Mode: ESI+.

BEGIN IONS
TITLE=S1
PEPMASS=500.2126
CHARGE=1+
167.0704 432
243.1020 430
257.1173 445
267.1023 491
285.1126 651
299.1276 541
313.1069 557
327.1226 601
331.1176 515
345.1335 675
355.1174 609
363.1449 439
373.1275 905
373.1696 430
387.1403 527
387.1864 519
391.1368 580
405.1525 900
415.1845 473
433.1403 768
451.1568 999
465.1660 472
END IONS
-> The ion is C23H34NO11+. tR 7.1 min.

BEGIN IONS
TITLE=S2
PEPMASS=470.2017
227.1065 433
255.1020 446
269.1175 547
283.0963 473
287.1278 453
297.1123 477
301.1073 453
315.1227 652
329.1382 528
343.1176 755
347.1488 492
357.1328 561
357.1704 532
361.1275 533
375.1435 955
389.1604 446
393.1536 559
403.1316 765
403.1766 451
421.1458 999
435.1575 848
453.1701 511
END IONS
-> Likely formula C22H28O10 ([M+NH4]+, ion C22H32NO10+). tR 6.9 min.
Assigned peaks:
- 389.1604 = C21H25O7+ loss of CH7NO3
- 375.1435 = C20H23O7+ loss of C2H9NO3
- 357.1704 = C21H25O5+
- 357.1328 = C20H21O6+
- 347.1488 = C19H23O6+
- 343.1176 = C19H19O6+
- 329.1382 = C19H21O5+
- 287.1278 = C17H19O4+
- 255.1020 = C16H15O3+
- 227.1065 = C15H15O2+

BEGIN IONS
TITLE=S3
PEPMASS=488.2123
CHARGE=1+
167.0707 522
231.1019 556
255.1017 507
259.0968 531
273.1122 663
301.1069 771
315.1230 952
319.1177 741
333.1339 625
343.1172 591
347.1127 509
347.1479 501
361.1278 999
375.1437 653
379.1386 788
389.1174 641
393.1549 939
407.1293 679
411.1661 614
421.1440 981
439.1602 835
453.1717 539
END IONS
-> Likely formula C22H30O11 ([M+NH4]+, ion C22H34NO11+). tR 6.9 min.
Assigned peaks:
- 439.1602 = C21H27O10+ loss of CH7NO
- 411.1661 = C20H27O9+ loss of C2H7NO2
- 393.1549 = C20H25O8+ loss of C2H9NO3
- 379.1386 = C19H23O8+
- 375.1437 = C20H23O7+
- 361.1278 = C19H21O7+
- 343.1172 = C19H19O6+
- 259.0968 = C15H15O4+
- 255.1017 = C16H15O3+
- 231.1019 = C14H15O3+
- 167.0707 = C9H11O3+

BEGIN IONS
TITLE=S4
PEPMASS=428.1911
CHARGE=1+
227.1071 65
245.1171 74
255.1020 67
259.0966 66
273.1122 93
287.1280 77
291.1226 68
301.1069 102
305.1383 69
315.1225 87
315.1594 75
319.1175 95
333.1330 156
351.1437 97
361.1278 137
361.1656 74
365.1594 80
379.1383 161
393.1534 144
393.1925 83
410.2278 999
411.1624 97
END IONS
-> Likely formula C20H26O9 ([M+NH4]+, ion C20H30NO9+). Much of the strong signal is not assigned to this ion. tR 6.7 min.

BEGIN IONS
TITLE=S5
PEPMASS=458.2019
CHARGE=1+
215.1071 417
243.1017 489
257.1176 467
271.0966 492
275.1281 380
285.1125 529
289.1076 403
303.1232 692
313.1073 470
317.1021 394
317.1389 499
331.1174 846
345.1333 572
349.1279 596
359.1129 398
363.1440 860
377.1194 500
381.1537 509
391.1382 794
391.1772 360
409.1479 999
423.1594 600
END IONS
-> Likely formula C21H28O10 ([M+NH4]+, ion C21H32NO10+). tR 6.9 min.
Assigned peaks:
- 363.1440 = C19H23O7+ loss of C2H9NO3
- 359.1129 = C19H19O7+ loss of C2H13NO3
- 349.1279 = C18H21O7+
- 345.1333 = C19H21O6+
- 331.1174 = C18H19O6+
- 317.1389 = C18H21O5+
- 313.1073 = C18H17O5+
- 275.1281 = C16H19O4+
- 243.1017 = C15H15O3+
- 215.1071 = C14H15O2+

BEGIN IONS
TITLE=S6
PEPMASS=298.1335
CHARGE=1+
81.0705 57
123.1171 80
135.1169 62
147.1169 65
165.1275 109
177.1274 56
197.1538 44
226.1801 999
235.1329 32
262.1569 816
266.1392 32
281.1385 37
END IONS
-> Losses from the precursor: HCl to 262.1569. Small ions: 165.1275 C11H17O+, 147.1169 C11H15+, 135.1169 C10H15+, 123.1171 C9H15+, 81.0705 C6H9+. No confident formula. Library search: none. tR 6.6 min.

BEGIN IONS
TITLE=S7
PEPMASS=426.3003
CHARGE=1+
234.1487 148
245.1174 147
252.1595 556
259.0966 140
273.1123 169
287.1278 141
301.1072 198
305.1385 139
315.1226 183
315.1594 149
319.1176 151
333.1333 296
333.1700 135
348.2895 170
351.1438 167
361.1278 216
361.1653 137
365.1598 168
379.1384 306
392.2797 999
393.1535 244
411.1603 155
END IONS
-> Best ion formula, uncertain: C27H40NO3+. Much of the strong signal is not assigned to this ion. tR 6.9 min.

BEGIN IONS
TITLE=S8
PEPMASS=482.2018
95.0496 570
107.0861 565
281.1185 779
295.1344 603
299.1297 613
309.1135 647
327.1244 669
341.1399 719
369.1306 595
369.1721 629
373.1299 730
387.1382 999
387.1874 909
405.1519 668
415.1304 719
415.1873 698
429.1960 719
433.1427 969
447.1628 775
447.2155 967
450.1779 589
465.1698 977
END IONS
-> The ion is C23H32NO10+. A better scan would help confirm this. tR 6.7 min.

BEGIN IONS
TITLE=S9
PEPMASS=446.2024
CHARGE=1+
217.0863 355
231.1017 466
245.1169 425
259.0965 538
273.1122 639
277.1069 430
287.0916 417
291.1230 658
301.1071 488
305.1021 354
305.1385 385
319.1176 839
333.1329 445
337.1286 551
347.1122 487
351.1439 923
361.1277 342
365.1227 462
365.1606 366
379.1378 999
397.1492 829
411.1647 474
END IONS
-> Likely formula C20H28O10 ([M+NH4]+, ion C20H32NO10+). tR 6.8 min.
Assigned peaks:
- 411.1647 = C20H27O9+ loss of H2O + NH3
- 397.1492 = C19H25O9+ loss of CH7NO
- 365.1606 = C19H25O7+ loss of CH7NO3
- 365.1227 = C18H21O8+ loss of C2H11NO2
- 361.1277 = C19H21O7+ loss of CH11NO3
- 351.1439 = C18H23O7+ loss of C2H9NO3
- 347.1122 = C18H19O7+ loss of C2H13NO3
- 337.1286 = C17H21O7+
- 333.1329 = C18H21O6+
- 319.1176 = C17H19O6+
- 305.1385 = C17H21O5+
- 301.1071 = C17H17O5+
- 245.1169 = C15H17O3+
- 231.1017 = C14H15O3+
- 217.0863 = C13H13O3+

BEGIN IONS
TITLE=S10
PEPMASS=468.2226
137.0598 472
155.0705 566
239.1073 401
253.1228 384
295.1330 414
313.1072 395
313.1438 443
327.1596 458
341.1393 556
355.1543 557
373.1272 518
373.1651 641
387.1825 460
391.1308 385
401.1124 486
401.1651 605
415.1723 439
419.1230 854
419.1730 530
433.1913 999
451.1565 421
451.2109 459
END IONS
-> The ion is C23H34NO9+. tR 6.8 min.

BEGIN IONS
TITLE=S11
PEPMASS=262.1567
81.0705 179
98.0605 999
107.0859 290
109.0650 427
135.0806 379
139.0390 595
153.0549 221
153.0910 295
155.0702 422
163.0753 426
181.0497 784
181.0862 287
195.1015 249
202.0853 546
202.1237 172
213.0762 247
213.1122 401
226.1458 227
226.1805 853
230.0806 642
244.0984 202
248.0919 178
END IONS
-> Losses from the precursor: HCl to 226.1805. Small ions: 135.0806 C9H11O+, 109.0650 C7H9O+, 107.0859 C8H11+, 98.0605 C5H8NO+, 81.0705 C6H9+. No confident formula. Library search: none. tR 6.7 min.

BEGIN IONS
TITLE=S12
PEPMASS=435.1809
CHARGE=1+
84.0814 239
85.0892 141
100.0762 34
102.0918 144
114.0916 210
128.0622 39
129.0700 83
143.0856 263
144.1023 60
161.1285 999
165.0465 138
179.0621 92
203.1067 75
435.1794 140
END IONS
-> Small ions: 161.1285 C7H17N2O2+, 144.1023 C7H14NO2+, 143.0856 C11H11+, 129.0700 C10H9+, 114.0916 C6H12NO+, 102.0918 C5H12NO+, 84.0814 C5H10N+. Often a marker: 84.0814 (lysine or pipecolate immonium); isomers are possible. No confident formula. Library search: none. tR 7.1 min.

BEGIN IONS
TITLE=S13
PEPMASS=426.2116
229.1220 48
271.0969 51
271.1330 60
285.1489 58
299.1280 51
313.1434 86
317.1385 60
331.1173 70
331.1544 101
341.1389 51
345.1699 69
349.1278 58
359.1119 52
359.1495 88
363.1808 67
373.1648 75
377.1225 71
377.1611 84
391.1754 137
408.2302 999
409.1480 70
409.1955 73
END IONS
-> Likely formula C21H28O8 ([M+NH4]+, ion C21H32NO8+). Much of the strong signal is not assigned to this ion. tR 6.7 min.

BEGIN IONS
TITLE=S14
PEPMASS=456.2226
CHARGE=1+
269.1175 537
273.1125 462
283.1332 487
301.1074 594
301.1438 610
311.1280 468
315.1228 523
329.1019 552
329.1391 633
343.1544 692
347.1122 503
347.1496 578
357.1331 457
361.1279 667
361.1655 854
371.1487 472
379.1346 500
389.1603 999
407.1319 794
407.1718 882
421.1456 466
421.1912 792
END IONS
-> Likely formula C22H30O9 ([M+NH4]+, ion C22H34NO9+). tR 7.1 min.

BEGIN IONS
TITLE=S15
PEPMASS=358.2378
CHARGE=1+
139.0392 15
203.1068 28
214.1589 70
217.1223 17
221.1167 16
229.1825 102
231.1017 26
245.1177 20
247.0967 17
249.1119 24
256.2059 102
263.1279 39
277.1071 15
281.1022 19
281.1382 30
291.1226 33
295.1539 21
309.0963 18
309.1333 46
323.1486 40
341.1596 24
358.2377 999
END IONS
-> Best ion formula, uncertain: C22H32NO3+. tR 7.0 min.
Assigned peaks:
- 358.2377 = C22H32NO3+ (precursor)
- 256.2059 = C18H26N+
- 245.1177 = C15H17O3+
- 231.1017 = C14H15O3+
- 229.1825 = C16H23N+•
- 217.1223 = C14H17O2+
- 214.1589 = C15H20N+
- 203.1068 = C13H15O2+
- 139.0392 = C7H7O3+

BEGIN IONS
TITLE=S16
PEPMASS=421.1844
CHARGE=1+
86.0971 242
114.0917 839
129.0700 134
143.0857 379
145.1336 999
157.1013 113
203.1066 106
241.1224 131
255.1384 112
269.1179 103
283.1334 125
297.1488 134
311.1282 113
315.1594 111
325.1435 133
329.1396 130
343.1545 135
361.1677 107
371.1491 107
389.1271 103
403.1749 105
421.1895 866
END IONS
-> Losses from the precursor: H2O to 403.1749, C6H12O6 to 241.1224. Small ions: 157.1013 C12H13+, 145.1336 C7H17N2O+, 143.0857 C11H11+, 129.0700 C10H9+, 114.0917 C6H12NO+, 86.0971 C5H12N+. Often a marker: 86.0971 (leucine or isoleucine immonium); isomers are possible. Tentative formulas, best first: C21H26N4NaO4+ (score 0.13, explains 100%). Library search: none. tR 7.0 min.

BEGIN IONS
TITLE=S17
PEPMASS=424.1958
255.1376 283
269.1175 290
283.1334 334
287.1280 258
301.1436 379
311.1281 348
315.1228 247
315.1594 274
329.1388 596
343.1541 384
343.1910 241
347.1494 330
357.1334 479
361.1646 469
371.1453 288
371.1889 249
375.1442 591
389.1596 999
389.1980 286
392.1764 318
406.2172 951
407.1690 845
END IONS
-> Likely formula C21H26O8 ([M+NH4]+, ion C21H30NO8+). tR 6.7 min.
Assigned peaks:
- 389.1596 = C21H25O7+ loss of H2O + NH3
- 375.1442 = C20H23O7+ loss of CH7NO
- 361.1646 = C20H25O6+ loss of CH5NO2
- 357.1334 = C20H21O6+ loss of CH9NO2
- 347.1494 = C19H23O6+ loss of C2H7NO2
- 343.1541 = C20H23O5+ loss of CH7NO3
- 329.1388 = C19H21O5+ loss of C2H9NO3
- 315.1594 = C19H23O4+
- 315.1228 = C18H19O5+
- 311.1281 = C19H19O4+
- 301.1436 = C18H21O4+
- 287.1280 = C17H19O4+
- 283.1334 = C18H19O3+

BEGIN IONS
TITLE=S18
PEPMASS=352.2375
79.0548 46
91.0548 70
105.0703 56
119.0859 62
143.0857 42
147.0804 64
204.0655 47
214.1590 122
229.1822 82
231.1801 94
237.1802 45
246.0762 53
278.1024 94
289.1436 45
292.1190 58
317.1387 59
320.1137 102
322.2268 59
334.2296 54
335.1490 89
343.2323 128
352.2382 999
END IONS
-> Losses from the precursor: CH2O to 322.2268. Small ions: 143.0857 C11H11+, 119.0859 C9H11+, 105.0703 C8H9+, 91.0548 C7H7+, 79.0548 C6H7+. Often a marker: 91.0548 (benzyl or tropylium); isomers are possible. No confident formula. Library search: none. tR 6.8 min.

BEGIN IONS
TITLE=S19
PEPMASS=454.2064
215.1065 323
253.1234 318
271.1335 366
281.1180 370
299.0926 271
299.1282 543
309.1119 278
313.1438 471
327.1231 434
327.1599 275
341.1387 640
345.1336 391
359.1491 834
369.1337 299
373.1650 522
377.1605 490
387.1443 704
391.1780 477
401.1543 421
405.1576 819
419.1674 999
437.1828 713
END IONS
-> Likely formula C22H28O9 ([M+NH4]+, ion C22H32NO9+). tR 6.6 min.
Assigned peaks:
- 437.1828 = C22H29O9+ loss of NH3
- 387.1443 = C21H23O7+ loss of CH9NO2
- 377.1605 = C20H25O7+ loss of C2H7NO2
- 373.1650 = C21H25O6+ loss of CH7NO3
- 369.1337 = C21H21O6+ loss of CH11NO3
- 359.1491 = C20H23O6+ loss of C2H9NO3
- 345.1336 = C19H21O6+
- 341.1387 = C20H21O5+
- 327.1599 = C20H23O4+
- 327.1231 = C19H19O5+
- 313.1438 = C19H21O4+
- 309.1119 = C19H17O4+
- 271.1335 = C17H19O3+
- 215.1065 = C14H15O2+

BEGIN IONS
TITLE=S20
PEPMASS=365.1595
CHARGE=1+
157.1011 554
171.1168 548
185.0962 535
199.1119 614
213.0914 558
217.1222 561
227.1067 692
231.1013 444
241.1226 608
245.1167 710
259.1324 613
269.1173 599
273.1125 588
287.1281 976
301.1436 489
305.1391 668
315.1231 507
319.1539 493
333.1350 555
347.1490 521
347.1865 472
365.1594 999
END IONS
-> Likely formula C19H24O7 ([M+H]+, ion C19H25O7+). tR 7.0 min.
Assigned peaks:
- 365.1594 = C19H25O7+ (precursor)
- 347.1490 = C19H23O6+ loss of H2O
- 333.1350 = C18H21O6+ loss of CH4O
- 319.1539 = C18H23O5+ loss of CH2O2
- 315.1231 = C18H19O5+ loss of CH6O2
- 305.1391 = C17H21O5+ loss of C2H4O2
- 301.1436 = C18H21O4+ loss of CH2O2 + H2O
- 287.1281 = C17H19O4+ loss of C2H6O3
- 273.1125 = C16H17O4+ loss of C3H8O3
- 269.1173 = C17H17O3+ loss of C2H8O4
- 241.1226 = C16H17O2+
- 231.1013 = C14H15O3+
- 227.1067 = C15H15O2+
- 217.1222 = C14H17O2+
- 213.0914 = C14H13O2+
- 199.1119 = C14H15O+
- 185.0962 = C13H13O+
- 171.1168 = C13H15+
- 157.1011 = C12H13+

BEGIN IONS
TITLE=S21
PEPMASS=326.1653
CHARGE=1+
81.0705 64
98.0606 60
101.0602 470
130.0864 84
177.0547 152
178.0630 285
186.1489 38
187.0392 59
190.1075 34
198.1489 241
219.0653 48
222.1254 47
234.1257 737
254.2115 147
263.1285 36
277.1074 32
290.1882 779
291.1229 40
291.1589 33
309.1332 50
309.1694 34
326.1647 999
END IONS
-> Losses from the precursor: HCl to 290.1882. Small ions: 130.0864 C6H12NO2+, 101.0602 C5H9O2+, 98.0606 C5H8NO+, 81.0705 C6H9+. No confident formula. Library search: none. tR 6.8 min.

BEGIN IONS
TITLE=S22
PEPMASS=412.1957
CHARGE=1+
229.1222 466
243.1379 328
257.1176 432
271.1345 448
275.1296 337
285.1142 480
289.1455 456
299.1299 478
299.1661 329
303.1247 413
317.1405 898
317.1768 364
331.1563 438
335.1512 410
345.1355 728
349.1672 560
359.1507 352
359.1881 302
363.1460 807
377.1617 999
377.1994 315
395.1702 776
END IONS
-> Likely formula C20H26O8 ([M+NH4]+, ion C20H30NO8+). tR 7.0 min.

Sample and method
Source given for the study: environmental samples
Mass spectrometer: Q Exactive
Preparation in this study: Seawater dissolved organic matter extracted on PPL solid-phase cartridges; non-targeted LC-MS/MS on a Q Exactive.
Extract: PPL solid-phase extraction
Setting: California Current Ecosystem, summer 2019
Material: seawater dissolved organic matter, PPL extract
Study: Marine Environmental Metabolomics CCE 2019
